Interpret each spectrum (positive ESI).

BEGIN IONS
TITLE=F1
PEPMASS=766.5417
184.073 35 C5H15NO4P+
339.288 6 C21H39O3+
625.518 100 C41H69O4+
758.568 72
END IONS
Tentative composition C43H77NO8P+. Likely class: Glycerophospholipids. Retention time: 6.5 min.

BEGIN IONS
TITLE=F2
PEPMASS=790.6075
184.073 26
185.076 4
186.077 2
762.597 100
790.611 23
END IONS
Tentative composition C45H86NNaO6P+. This ion alone may not settle the call. Retention time: 7.3 min.

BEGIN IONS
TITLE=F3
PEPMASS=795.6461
184.073 15 C9H12O4+•
313.274 18 C19H37O3+
337.273 11 C21H37O3+
339.290 6 C21H39O3+
436.341 6
575.501 100 C37H67O4+
610.541 20
612.566 23
677.569 14
736.555 57
END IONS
Tentative composition C51H87O6+. Retention time: 7.8 min.

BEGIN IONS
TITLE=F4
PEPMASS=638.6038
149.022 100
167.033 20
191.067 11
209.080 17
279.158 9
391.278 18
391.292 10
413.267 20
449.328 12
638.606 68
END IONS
Tentative composition C40H80NO4+. This scan alone may not settle the call. Retention time: 7.9 min.

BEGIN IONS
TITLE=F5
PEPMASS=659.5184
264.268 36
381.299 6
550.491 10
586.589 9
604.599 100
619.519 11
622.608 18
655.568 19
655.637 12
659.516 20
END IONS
Tentative composition C39H72NaO6+. This ion alone may not settle the call. Much of the strong signal is not assigned to this ion. Retention time: 8.5 min.

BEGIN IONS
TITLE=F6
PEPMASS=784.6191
184.072 74 C5H15NO4P+
337.273 18 C21H37O3+
448.353 11 C24H51NO4P+
630.615 45 C42H80NO2+
648.625 13
666.636 23 C42H84NO4+
706.675 100
709.533 9
709.613 38
709.711 16
END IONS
Tentative composition C45H87NO7P+. Retention time: 8.5 min.

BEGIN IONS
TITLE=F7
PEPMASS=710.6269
369.352 5 C27H45+
370.355 8
383.315 6 C23H43O4+
409.331 13 C25H45O4+
549.486 7 C35H65O4+
577.517 15 C37H69O4+
682.597 30 C41H80NO6+ loss of C2H4
697.608 6
701.546 37
710.627 100 C43H84NO6+ precursor
END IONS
Tentative composition C43H84NO6+. Retention time: 8.9 min.

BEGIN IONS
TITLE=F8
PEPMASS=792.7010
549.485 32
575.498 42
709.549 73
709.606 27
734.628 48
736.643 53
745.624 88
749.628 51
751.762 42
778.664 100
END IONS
Tentative composition C49H94NO6+. Much of the strong signal is not assigned to this ion. Retention time: 9.0 min.

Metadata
Organism: Homo sapiens
Material: plasma
Study: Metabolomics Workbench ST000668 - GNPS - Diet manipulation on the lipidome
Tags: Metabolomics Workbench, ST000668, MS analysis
